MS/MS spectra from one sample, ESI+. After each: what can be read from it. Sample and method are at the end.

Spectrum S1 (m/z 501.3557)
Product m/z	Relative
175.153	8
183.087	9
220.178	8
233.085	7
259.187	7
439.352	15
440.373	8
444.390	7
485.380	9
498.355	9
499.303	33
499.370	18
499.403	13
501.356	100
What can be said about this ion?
Tentative composition C31H49O5+. This scan alone may not settle the call. RT = 10.9 min

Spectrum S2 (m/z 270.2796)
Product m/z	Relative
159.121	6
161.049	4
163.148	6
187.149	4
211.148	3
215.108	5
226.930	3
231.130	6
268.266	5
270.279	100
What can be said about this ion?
Composition C17H36NO+; not identified further. This scan alone may not settle the call. RT = 10.9 min

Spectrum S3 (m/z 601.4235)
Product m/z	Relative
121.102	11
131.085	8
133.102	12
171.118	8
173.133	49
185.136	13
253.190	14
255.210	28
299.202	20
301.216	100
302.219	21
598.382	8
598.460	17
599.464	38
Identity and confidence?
Tentative composition C40H57O4+. Likely class: Prenol lipids. RT = 10.9 min.
Fragment ions: m/z 301.216 C20H29O2+; m/z 299.202 C20H27O2+; m/z 255.210 C19H27+; m/z 173.133 C13H17+; m/z 133.102 C10H13+; m/z 131.085 C10H11+; m/z 121.102 C9H13+

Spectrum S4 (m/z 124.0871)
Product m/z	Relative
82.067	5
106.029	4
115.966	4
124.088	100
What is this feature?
Tentative composition C6H10N3+. RT = 10.9 min

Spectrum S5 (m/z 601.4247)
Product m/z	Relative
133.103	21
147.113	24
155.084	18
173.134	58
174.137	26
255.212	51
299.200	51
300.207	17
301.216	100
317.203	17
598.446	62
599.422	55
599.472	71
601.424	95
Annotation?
Tentative composition C40H57O4+. RT = 10.9 min

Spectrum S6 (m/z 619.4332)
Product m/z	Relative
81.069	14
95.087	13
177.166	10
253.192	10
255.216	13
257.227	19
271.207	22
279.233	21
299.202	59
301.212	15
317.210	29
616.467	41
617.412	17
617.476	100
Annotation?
Tentative composition C40H59O5+. This scan alone may not settle the call. RT = 10.9 min

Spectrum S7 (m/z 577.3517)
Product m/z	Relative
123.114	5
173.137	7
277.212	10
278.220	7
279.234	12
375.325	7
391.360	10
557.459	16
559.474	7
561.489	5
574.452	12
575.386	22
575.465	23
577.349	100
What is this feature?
Tentative composition C34H50NaO6+. This ion alone may not settle the call. RT = 10.9 min

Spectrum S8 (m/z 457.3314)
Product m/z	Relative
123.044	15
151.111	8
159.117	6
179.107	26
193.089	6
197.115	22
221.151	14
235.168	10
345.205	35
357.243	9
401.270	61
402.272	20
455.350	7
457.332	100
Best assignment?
Tentative composition C29H45O4+. RT = 10.9 min.
Fragment ions: m/z 457.332 precursor; m/z 401.270 C25H37O4+; m/z 357.243 C23H33O3+; m/z 345.205 C21H29O4+; m/z 235.168 C15H23O2+; m/z 179.107 C11H15O2+; m/z 159.117 C12H15+; m/z 151.111 C10H15O+; m/z 123.044 C7H7O2+

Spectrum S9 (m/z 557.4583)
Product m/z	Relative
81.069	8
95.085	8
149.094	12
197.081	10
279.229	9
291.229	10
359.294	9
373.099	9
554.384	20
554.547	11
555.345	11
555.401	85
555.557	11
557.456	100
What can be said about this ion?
Tentative composition C36H61O4+. This scan alone may not settle the call. RT = 10.9 min

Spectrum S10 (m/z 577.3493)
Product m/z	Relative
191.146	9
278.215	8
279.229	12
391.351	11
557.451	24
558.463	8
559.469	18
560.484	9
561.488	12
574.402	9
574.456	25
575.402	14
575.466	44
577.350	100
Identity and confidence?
Tentative composition C34H50NaO6+. This ion alone may not settle the call. RT = 11.0 min

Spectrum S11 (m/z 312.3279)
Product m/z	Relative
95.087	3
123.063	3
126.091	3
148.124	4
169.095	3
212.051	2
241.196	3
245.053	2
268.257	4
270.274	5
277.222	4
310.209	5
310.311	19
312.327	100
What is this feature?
Tentative composition C20H42NO+. This scan alone may not settle the call. RT = 11.0 min

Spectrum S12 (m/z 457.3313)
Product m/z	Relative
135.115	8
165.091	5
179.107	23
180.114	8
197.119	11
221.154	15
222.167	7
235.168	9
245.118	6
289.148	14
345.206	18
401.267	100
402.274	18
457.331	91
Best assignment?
Tentative composition C29H45O4+. RT = 11.0 min.
Fragment ions: m/z 457.331 precursor; m/z 401.267 C25H37O4+; m/z 345.206 C21H29O4+; m/z 245.118 C15H17O3+; m/z 235.168 C15H23O2+; m/z 221.154 C14H21O2+; m/z 179.107 C11H15O2+; m/z 165.091 C10H13O2+

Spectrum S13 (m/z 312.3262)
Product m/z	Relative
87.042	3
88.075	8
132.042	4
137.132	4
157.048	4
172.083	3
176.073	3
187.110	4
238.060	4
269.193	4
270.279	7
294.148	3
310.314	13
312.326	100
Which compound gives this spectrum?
Tentative composition C20H42NO+. This scan alone may not settle the call. RT = 11.0 min

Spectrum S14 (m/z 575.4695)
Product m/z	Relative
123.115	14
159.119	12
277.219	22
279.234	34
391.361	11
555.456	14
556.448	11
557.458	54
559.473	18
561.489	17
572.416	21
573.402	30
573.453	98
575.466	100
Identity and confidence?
Tentative composition C36H63O5+. This scan alone may not settle the call. RT = 11.0 min

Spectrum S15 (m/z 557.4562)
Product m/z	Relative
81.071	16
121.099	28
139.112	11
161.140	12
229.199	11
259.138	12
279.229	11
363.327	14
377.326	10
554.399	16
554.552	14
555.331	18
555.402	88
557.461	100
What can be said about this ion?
Small ions: 161.140 C6H17N4O+, 139.112 C9H15O+. RT = 11.0 min

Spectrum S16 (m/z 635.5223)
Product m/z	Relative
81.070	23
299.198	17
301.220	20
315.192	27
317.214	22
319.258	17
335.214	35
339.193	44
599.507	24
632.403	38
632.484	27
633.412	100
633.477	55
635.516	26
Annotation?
Tentative composition C39H71O6+. This scan alone may not settle the call. RT = 11.0 min

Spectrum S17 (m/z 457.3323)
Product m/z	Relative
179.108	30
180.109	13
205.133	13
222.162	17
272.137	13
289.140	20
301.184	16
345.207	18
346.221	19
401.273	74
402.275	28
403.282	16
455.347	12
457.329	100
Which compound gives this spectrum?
Tentative composition C29H45O4+. This scan alone may not settle the call. RT = 11.0 min

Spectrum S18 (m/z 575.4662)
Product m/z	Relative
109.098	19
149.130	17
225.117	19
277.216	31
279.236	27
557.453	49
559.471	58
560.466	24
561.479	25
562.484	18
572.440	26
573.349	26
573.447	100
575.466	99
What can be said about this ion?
Tentative composition C36H63O5+. RT = 11.0 min

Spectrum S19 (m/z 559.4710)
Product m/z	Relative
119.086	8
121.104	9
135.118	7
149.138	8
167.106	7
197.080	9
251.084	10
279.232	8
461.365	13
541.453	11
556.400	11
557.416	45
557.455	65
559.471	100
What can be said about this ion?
Tentative composition C36H63O4+. RT = 11.0 min

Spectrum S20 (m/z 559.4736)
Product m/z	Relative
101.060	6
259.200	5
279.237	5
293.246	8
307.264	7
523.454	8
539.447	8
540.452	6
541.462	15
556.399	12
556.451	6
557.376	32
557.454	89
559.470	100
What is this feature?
Tentative composition C36H63O4+. RT = 11.0 min

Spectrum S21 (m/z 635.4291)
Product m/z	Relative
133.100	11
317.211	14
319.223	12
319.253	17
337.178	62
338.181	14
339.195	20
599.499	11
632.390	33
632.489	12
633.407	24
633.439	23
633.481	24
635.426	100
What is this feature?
Tentative composition C38H60NaO6+. RT = 11.0 min

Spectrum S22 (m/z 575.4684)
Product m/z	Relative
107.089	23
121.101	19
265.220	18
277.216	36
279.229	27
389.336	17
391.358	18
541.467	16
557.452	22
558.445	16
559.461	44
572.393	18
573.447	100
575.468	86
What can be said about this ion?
Tentative composition C36H63O5+. This scan alone may not settle the call. RT = 11.0 min

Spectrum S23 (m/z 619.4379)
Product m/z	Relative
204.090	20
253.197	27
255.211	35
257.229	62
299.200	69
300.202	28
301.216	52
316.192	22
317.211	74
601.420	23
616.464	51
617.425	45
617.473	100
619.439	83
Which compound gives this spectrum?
Not annotated. RT = 11.0 min

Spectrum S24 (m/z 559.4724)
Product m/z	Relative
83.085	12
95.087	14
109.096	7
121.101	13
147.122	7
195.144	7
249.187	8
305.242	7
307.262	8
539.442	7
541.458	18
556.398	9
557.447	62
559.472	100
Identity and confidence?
Tentative composition C36H63O4+. RT = 11.0 min

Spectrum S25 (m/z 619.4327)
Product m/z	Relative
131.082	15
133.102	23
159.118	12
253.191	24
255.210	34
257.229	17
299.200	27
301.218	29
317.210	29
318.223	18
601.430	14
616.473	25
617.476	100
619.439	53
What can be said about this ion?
Small ions: 159.118 C12H15+. RT = 11.0 min

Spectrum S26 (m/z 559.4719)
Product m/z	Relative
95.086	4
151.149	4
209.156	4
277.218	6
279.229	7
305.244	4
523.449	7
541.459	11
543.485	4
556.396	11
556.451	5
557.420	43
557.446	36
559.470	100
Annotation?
Tentative composition C36H63O4+. This scan alone may not settle the call. RT = 11.0 min

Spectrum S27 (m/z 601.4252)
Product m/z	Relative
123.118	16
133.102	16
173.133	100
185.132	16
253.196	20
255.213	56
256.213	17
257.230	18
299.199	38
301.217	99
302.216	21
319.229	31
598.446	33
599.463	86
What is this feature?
Tentative composition C40H57O4+. Likely class: Prenol lipids. RT = 11.1 min.
Fragment ions: m/z 301.217 C20H29O2+; m/z 299.199 C20H27O2+; m/z 253.196 C19H25+; m/z 185.132 C14H17+; m/z 173.133 C13H17+; m/z 133.102 C10H13+; m/z 123.118 C9H15+

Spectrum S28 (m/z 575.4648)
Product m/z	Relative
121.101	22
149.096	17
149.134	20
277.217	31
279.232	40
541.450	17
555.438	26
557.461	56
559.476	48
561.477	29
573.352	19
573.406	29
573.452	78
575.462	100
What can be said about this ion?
Small ions: 121.101 C9H13+. RT = 11.1 min

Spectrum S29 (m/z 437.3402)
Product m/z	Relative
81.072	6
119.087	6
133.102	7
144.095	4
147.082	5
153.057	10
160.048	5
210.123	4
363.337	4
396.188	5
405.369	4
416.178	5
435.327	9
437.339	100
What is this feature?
Tentative composition C28H46NaO2+. This ion alone may not settle the call. RT = 11.1 min

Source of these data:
Sample origin: Mus musculus
MS platform: maXis
Preparation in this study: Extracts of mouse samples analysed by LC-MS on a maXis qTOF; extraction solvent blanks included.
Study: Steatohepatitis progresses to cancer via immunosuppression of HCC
Tags: HCC, NAFLD, NASH
